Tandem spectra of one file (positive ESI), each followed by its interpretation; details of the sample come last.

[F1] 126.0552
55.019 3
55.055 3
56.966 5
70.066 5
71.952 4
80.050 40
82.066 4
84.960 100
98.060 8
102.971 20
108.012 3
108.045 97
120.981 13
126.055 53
Ion C6H8NO2+, likely [M+H]+ of C6H7NO2; structure open. Likely class: Phenols. (p = 0.94). Elutes at 2.3 min.
Annotated peaks: 70.066: C4H8N+ loss of C2O2 | 80.050: C5H6N+ loss of CH2O2 | 98.060: C5H8NO+ loss of CO | 108.045: C6H6NO+ loss of H2O | 126.055: C6H8NO2+ precursor
Candidates for C6H7NO2 [M+H]+, with the chance of each: 9% 4-aminobenzene-1,3-diol, Nc1ccc(O)cc1O | 9% 4-Aminocatechol, Nc1ccc(O)c(O)c1 | 7% 3-aminobenzene-1,2-diol, Nc1cccc(O)c1O | 5% 2-aminobenzene-1,3-diol, Nc1c(O)cccc1O | 4% aminohydroquinone, Nc1cc(O)ccc1O | 66% none of these

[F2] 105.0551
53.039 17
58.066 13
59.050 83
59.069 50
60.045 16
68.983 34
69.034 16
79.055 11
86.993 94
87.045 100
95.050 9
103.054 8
Neutral losses: H2O to 87.045, 2 H2O to 69.034, CH2O2 to 59.050. By mass alone: 87.045 C4H7O2+. Formula: undetermined. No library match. Elutes at 2.3 min.

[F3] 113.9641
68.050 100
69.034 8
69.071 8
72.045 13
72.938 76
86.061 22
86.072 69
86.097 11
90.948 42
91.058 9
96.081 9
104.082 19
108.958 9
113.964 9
Probably not a sample metabolite as such: iron adduct ion, FeC2H4NO+. (p = 0.97). Elutes at 2.3 min.

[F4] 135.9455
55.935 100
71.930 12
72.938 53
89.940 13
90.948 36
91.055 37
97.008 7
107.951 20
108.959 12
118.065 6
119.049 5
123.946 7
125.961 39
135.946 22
Reads as inorganic or metal-containing ion. (p = 0.80). Elutes at 2.3 min.

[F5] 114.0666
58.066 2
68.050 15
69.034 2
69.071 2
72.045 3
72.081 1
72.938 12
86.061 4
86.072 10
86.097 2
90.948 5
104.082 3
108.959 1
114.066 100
Tentative composition C4H8N3O+. Elutes at 2.3 min.

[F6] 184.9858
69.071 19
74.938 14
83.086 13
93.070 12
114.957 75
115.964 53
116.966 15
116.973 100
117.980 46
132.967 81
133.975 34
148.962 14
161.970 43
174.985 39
Reads as inorganic or metal-containing ion. (p = 0.80). Elutes at 2.3 min.

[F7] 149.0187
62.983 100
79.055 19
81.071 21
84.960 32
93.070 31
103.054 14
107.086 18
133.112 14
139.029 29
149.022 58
Formula: undetermined. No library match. Elutes at 2.3 min.

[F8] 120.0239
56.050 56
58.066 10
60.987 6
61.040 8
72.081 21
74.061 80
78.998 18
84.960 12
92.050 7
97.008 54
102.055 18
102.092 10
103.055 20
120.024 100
Formula: undetermined. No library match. Elutes at 2.3 min.

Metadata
Organism or sample type: Homo sapiens
Study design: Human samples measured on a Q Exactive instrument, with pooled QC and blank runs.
Method: Q Exactive
Data set: data grenoble-08-06-2020-blabla
